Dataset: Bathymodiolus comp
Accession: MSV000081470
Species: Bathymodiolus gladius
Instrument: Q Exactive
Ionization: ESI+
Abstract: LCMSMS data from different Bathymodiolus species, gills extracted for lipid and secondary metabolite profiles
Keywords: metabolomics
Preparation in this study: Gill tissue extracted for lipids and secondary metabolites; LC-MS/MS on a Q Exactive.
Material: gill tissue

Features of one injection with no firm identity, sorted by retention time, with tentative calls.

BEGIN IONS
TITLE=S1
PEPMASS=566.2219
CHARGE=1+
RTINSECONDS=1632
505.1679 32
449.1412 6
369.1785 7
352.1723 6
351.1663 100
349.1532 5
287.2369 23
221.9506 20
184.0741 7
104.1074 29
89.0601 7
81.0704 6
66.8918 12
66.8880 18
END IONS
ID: Fragments with one fitting formula: 104.1074 C5H14NO+, 89.0601 C4H9O2+, 81.0704 C6H9+. Possible markers: 104.1074 (choline). No confident formula. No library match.

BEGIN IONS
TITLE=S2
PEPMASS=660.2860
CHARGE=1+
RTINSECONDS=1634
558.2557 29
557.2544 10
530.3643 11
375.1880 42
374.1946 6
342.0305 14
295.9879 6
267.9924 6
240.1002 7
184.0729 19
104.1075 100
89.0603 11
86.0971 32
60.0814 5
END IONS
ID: Fragments with one fitting formula: 104.1075 C5H14NO+, 89.0603 C4H9O2+, 86.0971 C5H12N+, 60.0814 C3H10N+. Possible markers: 104.1075 (choline). No confident formula. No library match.

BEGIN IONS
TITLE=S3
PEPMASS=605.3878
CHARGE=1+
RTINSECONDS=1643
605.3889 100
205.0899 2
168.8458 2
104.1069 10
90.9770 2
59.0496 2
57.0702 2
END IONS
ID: Fragments with one fitting formula: 104.1069 C5H14NO+, 59.0496 C3H7O+, 57.0702 C4H9+. Possible markers: 104.1069 (choline). No confident formula. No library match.

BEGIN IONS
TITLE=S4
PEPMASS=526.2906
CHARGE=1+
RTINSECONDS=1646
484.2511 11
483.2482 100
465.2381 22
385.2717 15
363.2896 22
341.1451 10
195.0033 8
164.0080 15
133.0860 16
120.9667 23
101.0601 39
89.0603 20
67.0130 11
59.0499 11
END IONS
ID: The ion is C25H46NNaO7P+. Likely class: Glycerophospholipids. Confidence 0.95.
Peak formulas, by exact mass: 59.0499 = C3H7O+; 101.0601 = C5H9O2+; 164.0080 = C2H8NNaO4P+; 195.0033 = C3H9NaO6P+; 363.2896 = C23H39O3+; 385.2717 = C23H38NaO3+; 465.2381 = C23H39NaO6P+

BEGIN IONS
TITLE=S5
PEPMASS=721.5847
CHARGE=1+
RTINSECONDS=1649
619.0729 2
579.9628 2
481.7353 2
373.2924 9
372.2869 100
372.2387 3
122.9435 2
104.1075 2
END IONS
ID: The ion is C44H78N2NaO4+. This ion alone may not settle the call.

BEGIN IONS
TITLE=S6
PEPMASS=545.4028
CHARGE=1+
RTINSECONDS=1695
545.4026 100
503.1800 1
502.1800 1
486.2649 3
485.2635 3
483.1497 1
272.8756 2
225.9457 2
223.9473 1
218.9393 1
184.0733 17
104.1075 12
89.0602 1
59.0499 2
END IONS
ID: Fragments with one fitting formula: 104.1075 C5H14NO+, 89.0602 C4H9O2+. Possible markers: 104.1075 (choline). No confident formula. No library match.

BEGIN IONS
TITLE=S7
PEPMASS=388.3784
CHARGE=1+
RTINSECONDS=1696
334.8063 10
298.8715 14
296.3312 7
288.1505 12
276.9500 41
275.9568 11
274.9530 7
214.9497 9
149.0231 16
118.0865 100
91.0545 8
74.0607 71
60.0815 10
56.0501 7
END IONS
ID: Fragments with one fitting formula: 118.0865 C5H12NO2+, 91.0545 C7H7+, 74.0607 C3H8NO+, 56.0501 C3H6N+. No confident formula. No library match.

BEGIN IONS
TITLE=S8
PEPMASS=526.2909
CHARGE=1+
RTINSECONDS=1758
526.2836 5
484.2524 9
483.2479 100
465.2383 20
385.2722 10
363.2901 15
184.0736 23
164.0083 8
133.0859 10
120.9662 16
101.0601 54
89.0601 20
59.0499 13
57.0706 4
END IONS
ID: The ion is C25H46NNaO7P+. Likely class: Glycerophospholipids. Confidence 0.95.
Peak formulas, by exact mass: 57.0706 = C4H9+; 59.0499 = C3H7O+; 101.0601 = C5H9O2+; 164.0083 = C2H8NNaO4P+; 363.2901 = C23H39O3+; 385.2722 = C23H38NaO3+; 465.2383 = C23H39NaO6P+

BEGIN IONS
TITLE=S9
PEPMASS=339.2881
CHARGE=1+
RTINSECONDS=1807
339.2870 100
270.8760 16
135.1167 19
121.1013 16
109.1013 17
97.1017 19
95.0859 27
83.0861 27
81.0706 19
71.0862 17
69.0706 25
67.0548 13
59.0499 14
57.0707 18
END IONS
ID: Fragments with one fitting formula: 121.1013 C9H13+, 109.1013 C8H13+, 97.1017 C7H13+, 95.0859 C7H11+, 83.0861 C6H11+, 81.0706 C6H9+, 71.0862 C5H11+, 67.0548 C5H7+. No confident formula. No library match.

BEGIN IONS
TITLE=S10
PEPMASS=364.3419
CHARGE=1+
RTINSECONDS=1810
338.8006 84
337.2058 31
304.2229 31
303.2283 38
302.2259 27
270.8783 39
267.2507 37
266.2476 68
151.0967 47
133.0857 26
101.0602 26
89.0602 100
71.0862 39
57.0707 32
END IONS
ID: Tentative composition C20H46NO4+. The call may need more than this one scan.

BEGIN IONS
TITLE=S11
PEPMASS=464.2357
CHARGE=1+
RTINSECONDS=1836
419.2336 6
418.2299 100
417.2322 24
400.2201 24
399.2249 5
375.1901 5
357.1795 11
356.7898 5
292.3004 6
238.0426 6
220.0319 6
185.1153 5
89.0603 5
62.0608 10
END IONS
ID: Mass differences fit CH2O2 + H2O to 400.2201. Fragments with one fitting formula: 89.0603 C4H9O2+. No confident formula. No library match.

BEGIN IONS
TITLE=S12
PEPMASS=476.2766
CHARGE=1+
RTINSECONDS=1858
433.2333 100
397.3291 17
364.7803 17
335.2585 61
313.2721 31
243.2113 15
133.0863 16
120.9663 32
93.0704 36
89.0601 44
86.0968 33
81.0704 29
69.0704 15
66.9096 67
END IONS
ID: Tentatively the lipid LPE 16:0 (C21H44NO7P, [M+Na]+). Confidence 0.63.
Peak formulas, by exact mass: 69.0704 = C5H9+; 81.0704 = C6H9+; 86.0968 = C5H12N+; 89.0601 = C4H9O2+; 93.0704 = C7H9+; 133.0863 = C6H13O3+; 243.2113 = C18H27+; 433.2333 = C19H39NaO7P+

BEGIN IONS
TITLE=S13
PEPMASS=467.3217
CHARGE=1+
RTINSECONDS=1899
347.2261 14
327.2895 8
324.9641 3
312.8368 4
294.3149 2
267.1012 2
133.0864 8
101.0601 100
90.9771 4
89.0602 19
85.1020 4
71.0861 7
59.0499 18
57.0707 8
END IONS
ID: Tentative composition C23H47O9+. Confidence 0.51.
Peak formulas, by exact mass: 57.0707 = C4H9+; 59.0499 = C3H7O+; 71.0861 = C5H11+; 89.0602 = C4H9O2+; 101.0601 = C5H9O2+; 133.0864 = C6H13O3+; 327.2895 = C20H39O3+

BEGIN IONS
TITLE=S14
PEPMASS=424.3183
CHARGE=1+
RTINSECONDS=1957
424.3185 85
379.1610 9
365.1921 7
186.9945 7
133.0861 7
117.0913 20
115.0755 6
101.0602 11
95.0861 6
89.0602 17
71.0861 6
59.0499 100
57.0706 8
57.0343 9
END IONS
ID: Fragments with one fitting formula: 133.0861 C6H13O3+, 117.0913 C6H13O2+, 115.0755 C6H11O2+, 101.0602 C5H9O2+, 95.0861 C7H11+, 89.0602 C4H9O2+, 71.0861 C5H11+. Possible markers: 89.0602 (polyethylene glycol unit). No confident formula. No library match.

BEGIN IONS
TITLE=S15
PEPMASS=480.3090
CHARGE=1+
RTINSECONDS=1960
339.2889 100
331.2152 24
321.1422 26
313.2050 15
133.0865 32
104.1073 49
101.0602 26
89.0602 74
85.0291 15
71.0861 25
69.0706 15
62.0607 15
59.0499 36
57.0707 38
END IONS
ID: The ion is C23H47NO7P+. Confidence 0.99.
Peak formulas, by exact mass: 57.0707 = C4H9+; 59.0499 = C3H7O+; 62.0607 = C2H8NO+; 69.0706 = C5H9+; 71.0861 = C5H11+; 85.0291 = C4H5O2+; 89.0602 = C4H9O2+; 101.0602 = C5H9O2+; 104.1073 = C5H14NO+; 133.0865 = C6H13O3+; 313.2050 = C20H27NO2+•; 331.2152 = C20H29NO3+•

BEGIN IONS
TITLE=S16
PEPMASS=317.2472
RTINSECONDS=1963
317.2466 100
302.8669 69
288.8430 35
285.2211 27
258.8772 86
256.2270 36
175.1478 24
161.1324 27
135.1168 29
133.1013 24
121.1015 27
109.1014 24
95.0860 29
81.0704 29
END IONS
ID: Mass differences fit CH4O to 285.2211. Fragments with one fitting formula: 135.1168 C10H15+, 133.1013 C10H13+, 121.1015 C9H13+, 109.1014 C8H13+, 95.0860 C7H11+, 81.0704 C6H9+. No confident formula. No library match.

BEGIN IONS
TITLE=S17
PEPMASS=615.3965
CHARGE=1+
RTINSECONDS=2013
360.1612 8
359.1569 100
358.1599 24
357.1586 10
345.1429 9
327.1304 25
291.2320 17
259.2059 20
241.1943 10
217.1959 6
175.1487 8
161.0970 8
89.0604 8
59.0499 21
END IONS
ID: Fragments with one fitting formula: 89.0604 C4H9O2+. No confident formula. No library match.

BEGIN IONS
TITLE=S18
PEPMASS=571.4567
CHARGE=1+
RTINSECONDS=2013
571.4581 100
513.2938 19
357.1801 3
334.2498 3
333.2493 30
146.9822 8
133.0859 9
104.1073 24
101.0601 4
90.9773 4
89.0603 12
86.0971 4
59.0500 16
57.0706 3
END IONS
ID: Fragments with one fitting formula: 133.0859 C6H13O3+, 104.1073 C5H14NO+, 101.0601 C5H9O2+, 89.0603 C4H9O2+, 86.0971 C5H12N+. Possible markers: 133.0859 (polyethylene glycol unit), 104.1073 (choline), 89.0603 (polyethylene glycol unit). No confident formula. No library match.

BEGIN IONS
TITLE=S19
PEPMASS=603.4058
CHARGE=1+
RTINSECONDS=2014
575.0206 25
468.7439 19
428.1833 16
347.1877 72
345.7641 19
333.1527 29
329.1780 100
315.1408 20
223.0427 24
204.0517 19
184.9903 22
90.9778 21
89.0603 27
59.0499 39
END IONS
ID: Fragments with one fitting formula: 89.0603 C4H9O2+. Possible markers: 89.0603 (polyethylene glycol unit). No confident formula. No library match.

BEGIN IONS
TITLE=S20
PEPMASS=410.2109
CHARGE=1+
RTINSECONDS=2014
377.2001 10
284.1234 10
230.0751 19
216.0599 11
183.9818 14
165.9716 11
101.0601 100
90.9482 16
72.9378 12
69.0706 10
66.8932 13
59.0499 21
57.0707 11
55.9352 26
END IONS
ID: Fragments with one fitting formula: 101.0601 C5H9O2+, 69.0706 C5H9+. No confident formula. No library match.

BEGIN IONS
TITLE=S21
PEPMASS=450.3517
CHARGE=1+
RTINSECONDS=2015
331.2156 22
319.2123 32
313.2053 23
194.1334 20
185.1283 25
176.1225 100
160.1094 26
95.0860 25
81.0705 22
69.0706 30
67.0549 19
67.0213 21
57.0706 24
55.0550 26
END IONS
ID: Fragments with one fitting formula: 95.0860 C7H11+, 81.0705 C6H9+, 67.0549 C5H7+. No confident formula. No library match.

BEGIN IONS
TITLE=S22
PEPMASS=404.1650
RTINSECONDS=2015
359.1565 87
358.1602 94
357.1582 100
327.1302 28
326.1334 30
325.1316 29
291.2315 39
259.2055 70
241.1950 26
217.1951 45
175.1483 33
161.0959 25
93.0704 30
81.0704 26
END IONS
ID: Mass differences fit CH2O2 to 358.1602. Fragments with one fitting formula: 93.0704 C7H9+, 81.0704 C6H9+. No confident formula. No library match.

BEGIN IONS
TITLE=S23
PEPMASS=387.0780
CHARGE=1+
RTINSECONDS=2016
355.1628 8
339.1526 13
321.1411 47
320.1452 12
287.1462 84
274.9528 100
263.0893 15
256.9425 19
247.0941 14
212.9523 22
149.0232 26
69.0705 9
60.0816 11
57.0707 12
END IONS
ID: Fragments with one fitting formula: 69.0705 C5H9+. No confident formula. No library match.

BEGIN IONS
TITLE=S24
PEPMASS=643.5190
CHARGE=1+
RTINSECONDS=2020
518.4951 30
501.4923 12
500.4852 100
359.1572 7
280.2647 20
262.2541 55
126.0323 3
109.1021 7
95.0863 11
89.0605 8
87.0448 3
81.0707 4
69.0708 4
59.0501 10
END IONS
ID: Tentatively CCCCCCCCCC=CCCC=CC(O)C(COP(=O)(O)CCN)NC(=O)CCCCCCCCCCCCCCC or a related isomer (C36H71N2O5P, [M+H]+). Likely class: Sphingolipids. Confidence 0.52.
Peak formulas, by exact mass: 59.0501 = C3H7O+; 95.0863 = C7H11+; 109.1021 = C8H13+; 262.2541 = C18H32N+; 280.2647 = C18H34NO+; 500.4852 = C34H62NO+; 518.4951 = C34H64NO2+
Ranked candidates for C36H71N2O5P [M+H]+: CCCCCCCCCC=CCCC=CC(O)C(COP(=O)(O)CCN)NC(=O)CCCCCCCCCCCCCCC (38%); not listed (62%)

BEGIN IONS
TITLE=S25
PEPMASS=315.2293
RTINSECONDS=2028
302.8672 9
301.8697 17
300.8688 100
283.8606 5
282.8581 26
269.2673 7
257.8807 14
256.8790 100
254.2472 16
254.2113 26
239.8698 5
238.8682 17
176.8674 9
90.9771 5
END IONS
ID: Tentative composition C19H32NaO2+. This ion alone may not settle the call. Some main peaks are unassigned, so the spectrum may be mixed.

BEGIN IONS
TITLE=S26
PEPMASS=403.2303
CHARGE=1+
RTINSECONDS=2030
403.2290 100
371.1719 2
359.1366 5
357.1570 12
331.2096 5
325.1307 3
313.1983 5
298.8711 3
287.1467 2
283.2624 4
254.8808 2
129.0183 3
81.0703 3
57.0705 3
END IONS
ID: Fragments with one fitting formula: 129.0183 C5H5O4+, 81.0703 C6H9+, 57.0705 C4H9+. No confident formula. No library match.

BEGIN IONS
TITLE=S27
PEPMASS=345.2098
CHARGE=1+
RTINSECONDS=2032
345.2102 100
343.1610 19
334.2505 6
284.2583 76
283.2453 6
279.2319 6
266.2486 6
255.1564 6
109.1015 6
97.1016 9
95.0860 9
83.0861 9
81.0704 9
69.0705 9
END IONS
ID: Fragments with one fitting formula: 109.1015 C8H13+, 97.1016 C7H13+, 95.0860 C7H11+, 83.0861 C6H11+, 81.0704 C6H9+, 69.0705 C5H9+. No confident formula. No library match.

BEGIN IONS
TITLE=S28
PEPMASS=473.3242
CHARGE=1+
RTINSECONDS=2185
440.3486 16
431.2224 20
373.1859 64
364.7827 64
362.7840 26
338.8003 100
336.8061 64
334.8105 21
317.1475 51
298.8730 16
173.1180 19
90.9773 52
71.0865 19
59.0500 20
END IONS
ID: Fragments with one fitting formula: 173.1180 C9H17O3+. No confident formula. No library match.

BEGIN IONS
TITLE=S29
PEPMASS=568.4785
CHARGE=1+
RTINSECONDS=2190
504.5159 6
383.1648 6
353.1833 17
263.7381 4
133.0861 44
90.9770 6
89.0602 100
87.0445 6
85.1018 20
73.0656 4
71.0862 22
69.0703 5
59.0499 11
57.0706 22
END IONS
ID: Tentatively CCCCCCCCCCCCCCCCOCCOCCOCCOCCOCCOCCOCCO or a related isomer (C30H62O8, [M+NH4]+). Likely class: Organooxygen compounds. Confidence 0.64.
Peak formulas, by exact mass: 57.0706 = C4H9+; 59.0499 = C3H7O+; 69.0703 = C5H9+; 71.0862 = C5H11+; 73.0656 = C4H9O+; 85.1018 = C6H13+; 87.0445 = C4H7O2+
Ranked candidates for C30H62O8 [M+NH4]+: CCCCCCCCCCCCCCCCOCCOCCOCCOCCOCCOCCOCCO (64%); not listed (36%)
